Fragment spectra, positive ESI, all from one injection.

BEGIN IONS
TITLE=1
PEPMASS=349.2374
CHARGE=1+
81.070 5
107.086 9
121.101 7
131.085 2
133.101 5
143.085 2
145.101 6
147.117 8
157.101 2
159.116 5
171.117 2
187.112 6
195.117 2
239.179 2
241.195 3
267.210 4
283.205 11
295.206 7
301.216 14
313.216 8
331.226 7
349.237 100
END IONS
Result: Tentatively Alfadolone, CC12CC(=O)C3C(CCC4CC(O)CCC43C)C1CCC2C(=O)CO or a related isomer (C21H32O4, [M+H]+). Confidence 0.59. Retention 3.5 min.
Peaks: 81.070 C6H9+; 107.086 C8H11+; 121.101 C9H13+; 131.085 C10H11+; 133.101 C10H13+; 143.085 C11H11+; 145.101 C11H13+; 147.117 C11H15+; 157.101 C12H13+ (C9H20O4 lost); 159.116 C12H15+ (C9H18O4 lost); 171.117 C13H15+ (C8H18O4 lost); 187.112 C13H15O+ (C8H18O3 lost); 239.179 C18H23+ (C3H10O4 lost); 241.195 C18H25+ (C3H8O4 lost); 267.210 C20H27+ (CH6O4 lost); 283.205 C20H27O+ (CH6O3 lost); 295.206 C21H27O+ (3 H2O lost); 301.216 C20H29O2+ (CH4O2 lost); 313.216 C21H29O2+ (2 H2O lost); 331.226 C21H31O3+ (H2O lost); 349.237 precursor
Ranked candidates for C21H32O4 [M+H]+: 21% Alfadolone, CC12CC(=O)C3C(CCC4CC(O)CCC43C)C1CCC2C(=O)CO; 8% CC1(O)CCC2C(CCC3C2C(=O)CC2(C)C(C(=O)CO)CCC32)C1; 7% CC12CCCCC1CCC1C2C2CC3(C(O)O2)C(C(=O)CO)CCC13; 5% CC(=O)C1(O)CCC2C3CCC4CC(O)CCC4(C)C3C(=O)CC21C; 59% none of these

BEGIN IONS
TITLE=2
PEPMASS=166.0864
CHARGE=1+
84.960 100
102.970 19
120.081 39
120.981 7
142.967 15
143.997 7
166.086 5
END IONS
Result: Ion formula C9H12NO2+; adduct and structure open. Much of the strong signal is not assigned to this ion. Retention 3.5 min.

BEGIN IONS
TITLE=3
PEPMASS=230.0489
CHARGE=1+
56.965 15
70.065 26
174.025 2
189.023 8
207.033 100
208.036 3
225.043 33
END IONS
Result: Likely siloxane background ion. Confidence 0.95. Retention 3.7 min.

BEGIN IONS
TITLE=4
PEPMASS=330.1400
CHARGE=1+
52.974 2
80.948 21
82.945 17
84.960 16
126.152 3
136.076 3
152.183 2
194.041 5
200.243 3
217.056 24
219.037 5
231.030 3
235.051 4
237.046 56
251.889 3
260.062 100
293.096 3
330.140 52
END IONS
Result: Ion C12H20N5O6+, likely [2M+NH4]+ of C6H8N2O3; structure open. Another ion of the same compound would help confirm this. Confidence 0.85. Retention 4.0 min.
Peaks: 194.041 C4H8N3O6+ (C8H12N2 lost); 217.056 C6H9N4O5+ (C6H11NO lost); 219.037 C5H7N4O6+ (C7H13N lost); 260.062 C7H10N5O6+ (C5H10 lost); 330.140 precursor

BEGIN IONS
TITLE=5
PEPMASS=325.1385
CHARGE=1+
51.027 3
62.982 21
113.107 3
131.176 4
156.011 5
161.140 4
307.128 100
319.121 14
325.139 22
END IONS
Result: Precursor loses H2O to 307.128. Formula candidates: C15H21N2O6+ 0.74. If right, neutral C15H20N2O6, [M+H]+. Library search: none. Retention 4.1 min.

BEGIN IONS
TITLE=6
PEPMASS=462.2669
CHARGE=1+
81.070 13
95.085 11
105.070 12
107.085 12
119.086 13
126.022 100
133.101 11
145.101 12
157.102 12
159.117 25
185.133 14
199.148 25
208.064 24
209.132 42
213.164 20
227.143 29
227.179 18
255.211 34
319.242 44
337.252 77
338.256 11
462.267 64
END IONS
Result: Ion formula probably C26H40NO4S+. Confidence 0.64. Retention 4.2 min.
Peaks: 81.070 C6H9+; 95.085 C7H11+; 105.070 C8H9+; 107.085 C8H11+; 119.086 C9H11+; 126.022 C2H8NO3S+; 133.101 C10H13+; 145.101 C11H13+; 157.102 C12H13+; 159.117 C12H15+; 185.133 C14H17+; 199.148 C15H19+; 208.064 C7H14NO4S+; 209.132 C16H17+; 213.164 C16H21+; 227.143 C16H19O+; 227.179 C17H23+; 255.211 C19H27+; 319.242 C24H31+ (C2H9NO4S lost); 337.252 C24H33O+ (C2H7NO3S lost); 462.267 precursor

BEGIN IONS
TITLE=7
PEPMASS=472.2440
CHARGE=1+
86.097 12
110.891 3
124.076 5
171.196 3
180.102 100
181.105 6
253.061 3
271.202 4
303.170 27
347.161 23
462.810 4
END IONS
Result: By mass alone: 86.097 C5H12N+. Formula candidates: C25H34N3O6+ 0.43. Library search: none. Retention 3.8 min.

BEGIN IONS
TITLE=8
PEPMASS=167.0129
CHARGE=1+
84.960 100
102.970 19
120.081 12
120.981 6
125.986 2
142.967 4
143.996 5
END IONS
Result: Likely calcium adduct ion: CaC5H7N2O2+. Confidence 0.86. Retention 3.5 min.

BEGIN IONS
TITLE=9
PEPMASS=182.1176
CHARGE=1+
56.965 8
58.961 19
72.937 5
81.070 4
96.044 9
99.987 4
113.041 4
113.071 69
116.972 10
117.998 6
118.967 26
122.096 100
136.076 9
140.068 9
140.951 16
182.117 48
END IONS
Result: Ion C10H16NO2+, likely [M+H]+ of C10H15NO2; structure open. Retention 4.1 min.

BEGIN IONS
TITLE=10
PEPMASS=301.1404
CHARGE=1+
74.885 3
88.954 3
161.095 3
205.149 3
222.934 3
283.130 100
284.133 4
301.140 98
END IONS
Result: Ion formula probably C16H22NaO4+. This scan alone may not settle the call. Confidence 0.86. Retention 4.2 min.
Peaks: 283.130 C16H20NaO3+ (H2O lost); 301.140 precursor

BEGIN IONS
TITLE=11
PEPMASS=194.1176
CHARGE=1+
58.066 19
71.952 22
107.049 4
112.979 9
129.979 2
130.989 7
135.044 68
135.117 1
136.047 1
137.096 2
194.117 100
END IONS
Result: Ion C11H16NO2+, likely [M]+ of C11H16NO2; structure open. Confidence 0.81. Retention 3.9 min.
Peaks: 58.066 C3H8N+ (C8H8O2 lost); 107.049 C7H7O+ (C4H9NO lost); 135.044 C8H7O2+ (C3H9N lost); 194.117 precursor
Ranked candidates for C11H16NO2 [M]+: 48% (4-carboxyphenyl)methyl-trimethylazanium, C[N+](C)(C)Cc1ccc(C(=O)O)cc1; 3% (3-carboxyphenyl)methyl-trimethylazanium, C[N+](C)(C)Cc1cccc(C(=O)O)c1; 49% none of these

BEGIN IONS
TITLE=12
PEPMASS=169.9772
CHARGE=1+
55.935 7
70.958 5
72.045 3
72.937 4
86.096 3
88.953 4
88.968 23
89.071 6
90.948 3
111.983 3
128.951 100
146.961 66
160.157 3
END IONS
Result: Likely inorganic or metal-containing ion. Confidence 0.80. Retention 3.8 min.

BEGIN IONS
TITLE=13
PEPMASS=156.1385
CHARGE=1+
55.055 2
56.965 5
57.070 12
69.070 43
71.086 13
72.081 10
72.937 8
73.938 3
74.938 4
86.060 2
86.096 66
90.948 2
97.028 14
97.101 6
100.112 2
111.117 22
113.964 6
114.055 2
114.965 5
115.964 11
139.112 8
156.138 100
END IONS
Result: Tentatively the lipid FA 9:1 amide (C9H17NO, [M+H]+). Confidence 0.56. Retention 3.6 min.
Peaks: 57.070 C4H9+ (C5H9NO lost); 69.070 C5H9+ (C4H9NO lost); 71.086 C5H11+ (C4H7NO lost); 72.081 C4H10N+ (C5H8O lost); 86.096 C5H12N+ (C4H6O lost); 97.101 C7H13+ (C2H5NO lost); 111.117 C8H15+ (CH3NO lost); 139.112 C9H15O+ (NH3 lost); 156.138 precursor

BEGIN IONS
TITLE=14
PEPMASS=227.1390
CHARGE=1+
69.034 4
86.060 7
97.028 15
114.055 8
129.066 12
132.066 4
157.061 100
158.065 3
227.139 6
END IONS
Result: [M+H]+ of C11H18N2O3, probably pentobarbital, CCCC(C)C1(CC)C(=O)NC(=O)NC1=O. Class: Azolidines. Confidence 0.74. Retention 3.9 min.
Peaks: 86.060 C4H8NO+ (C7H11NO2 lost); 97.028 C5H5O2+ (C6H14N2O lost); 114.055 C5H8NO2+ (C6H11NO lost); 129.066 C5H9N2O2+ (C6H10O lost); 157.061 C6H9N2O3+ from *C1(CC)C(=O)NC(=O)NC1=O; 227.139 precursor
Ranked candidates for C11H18N2O3 [M+H]+: 74% pentobarbital, CCCC(C)C1(CC)C(=O)NC(=O)NC1=O; 26% none of these

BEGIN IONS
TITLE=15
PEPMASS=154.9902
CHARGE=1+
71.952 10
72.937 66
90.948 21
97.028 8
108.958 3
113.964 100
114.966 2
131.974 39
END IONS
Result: Likely inorganic or metal-containing ion. Confidence 0.80. Retention 3.4 min.

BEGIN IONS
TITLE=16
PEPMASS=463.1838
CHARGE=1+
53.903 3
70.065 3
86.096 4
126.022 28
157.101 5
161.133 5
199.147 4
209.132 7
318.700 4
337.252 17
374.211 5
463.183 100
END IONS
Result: Tentatively Diferuloyl putrescine, COc1cc(C=CC(=O)NCCCCNC(=O)C=Cc2ccc(O)c(OC)c2)ccc1O (C24H28N2O6, [M+Na]+). Another ion of the same compound would help confirm this. Confidence 0.53. Retention 3.9 min.
Peaks: 70.065 C4H8N+; 86.096 C5H12N+; 157.101 C12H13+; 161.133 C12H17+; 199.147 C15H19+; 209.132 C16H17+; 463.183 precursor

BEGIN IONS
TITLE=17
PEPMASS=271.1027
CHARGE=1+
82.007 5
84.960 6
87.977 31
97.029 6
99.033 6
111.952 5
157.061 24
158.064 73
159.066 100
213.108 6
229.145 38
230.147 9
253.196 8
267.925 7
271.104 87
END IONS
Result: By mass alone: 157.061 C6H9N2O3+. Formula: undetermined. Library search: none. Retention 4.0 min.

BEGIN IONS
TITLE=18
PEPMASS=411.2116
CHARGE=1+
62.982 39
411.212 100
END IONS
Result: Ion formula probably C24H31N2O2S+. This scan alone may not settle the call. Retention 4.1 min.

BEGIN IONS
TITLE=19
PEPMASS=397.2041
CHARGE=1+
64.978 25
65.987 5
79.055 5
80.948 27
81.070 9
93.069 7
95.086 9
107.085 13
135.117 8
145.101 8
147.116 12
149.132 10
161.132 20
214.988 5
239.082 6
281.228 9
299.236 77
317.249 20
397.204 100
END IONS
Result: Ion formula probably C21H33O5S+. Confidence 0.56. Retention 4.0 min.
Peaks: 79.055 C6H7+; 81.070 C6H9+; 93.069 C7H9+; 95.086 C7H11+; 107.085 C8H11+; 135.117 C10H15+; 145.101 C11H13+; 147.116 C11H15+; 149.132 C11H17+; 161.132 C12H17+; 299.236 C21H31O+ (H2O4S lost); 317.249 C21H33O2+ (SO3 lost); 397.204 precursor
Ranked candidates for C21H32O5S [M+H]+: 7% CC(=O)C1=CCC2C3CCC4CC(OS(=O)(=O)O)CCC4(C)C3CCC12C (in silico); 6% CC(=O)C1CCC2C3CC=C4CCC(OS(=O)(=O)O)CC4(C)C3CCC12C; 3% CC(=O)C1CCC2C3CCC4CCCC5(OS(=O)(=O)O5)C4(C)C3CCC12C; 84% none of these

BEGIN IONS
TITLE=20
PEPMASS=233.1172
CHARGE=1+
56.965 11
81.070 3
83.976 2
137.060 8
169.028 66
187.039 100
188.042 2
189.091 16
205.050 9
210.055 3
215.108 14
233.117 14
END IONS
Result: Likely calcium adduct ion: CaC8H21N2O3+. Confidence 0.58. Retention 3.9 min.

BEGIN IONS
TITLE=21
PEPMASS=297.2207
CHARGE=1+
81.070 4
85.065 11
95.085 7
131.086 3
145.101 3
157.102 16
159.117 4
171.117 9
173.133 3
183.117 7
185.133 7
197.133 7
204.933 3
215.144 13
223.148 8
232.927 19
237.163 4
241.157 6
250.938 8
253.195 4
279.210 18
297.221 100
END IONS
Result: Ion formula C21H29O+; adduct and structure open. May be an in-source fragment. Confidence 0.99. Retention 4.0 min.
Peaks: 81.070 C6H9+; 85.065 C5H9O+; 95.085 C7H11+; 131.086 C10H11+ (C11H18O lost); 145.101 C11H13+ (C10H16O lost); 157.102 C12H13+ (C9H16O lost); 159.117 C12H15+ (C9H14O lost); 171.117 C13H15+ (C8H14O lost); 173.133 C13H17+ (C8H12O lost); 183.117 C14H15+ (C7H14O lost); 185.133 C14H17+ (C7H12O lost); 197.133 C15H17+ (C6H12O lost); 223.148 C17H19+ (C4H10O lost); 237.163 C18H21+ (C3H8O lost); 253.195 C19H25+ (C2H4O lost); 279.210 C21H27+ (H2O lost); 297.221 precursor

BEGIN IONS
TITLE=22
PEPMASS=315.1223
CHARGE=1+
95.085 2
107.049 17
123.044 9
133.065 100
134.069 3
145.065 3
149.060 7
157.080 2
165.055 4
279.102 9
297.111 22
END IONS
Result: Tentatively 6-Hydroxyenterolactone, O=C1OCC(Cc2cccc(O)c2)C1Cc1cc(O)ccc1O or a related isomer (C18H18O5, [M+H]+). Confidence 0.52. Retention 3.6 min.
Peaks: 107.049 C7H7O+; 123.044 C7H7O2+ (C11H12O3 lost); 133.065 C9H9O+ (C9H10O4 lost); 149.060 C9H9O2+ (C9H10O3 lost); 165.055 C9H9O3+ (C9H10O2 lost); 279.102 C18H15O3+ (2 H2O lost); 297.111 C18H17O4+ (H2O lost)
Ranked candidates for C18H18O5 [M+H]+: 26% 5-Hydroxyenterolactone, O=C1OCC(Cc2cccc(O)c2)C1Cc1cc(O)cc(O)c1; 10% 4'-Hydroxyenterolactone, O=C1OCC(Cc2ccc(O)c(O)c2)C1Cc1cccc(O)c1; 8% 4-Hydroxyenterolactone, O=C1OCC(Cc2cccc(O)c2)C1Cc1ccc(O)c(O)c1; 4% 6'-Hydroxyenterolactone, O=C1OCC(Cc2cc(O)ccc2O)C1Cc1cccc(O)c1; 4% 6-Hydroxyenterolactone, O=C1OCC(Cc2cccc(O)c2)C1Cc1cc(O)ccc1O; 48% none of these

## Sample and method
Sample origin: Rattus
Instrument: Q Exactive
Preparation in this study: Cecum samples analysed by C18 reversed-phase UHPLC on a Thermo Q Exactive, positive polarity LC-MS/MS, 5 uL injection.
Material: cecum
Method: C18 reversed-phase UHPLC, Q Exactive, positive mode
Project: SEED - Rat Cecum
Accession: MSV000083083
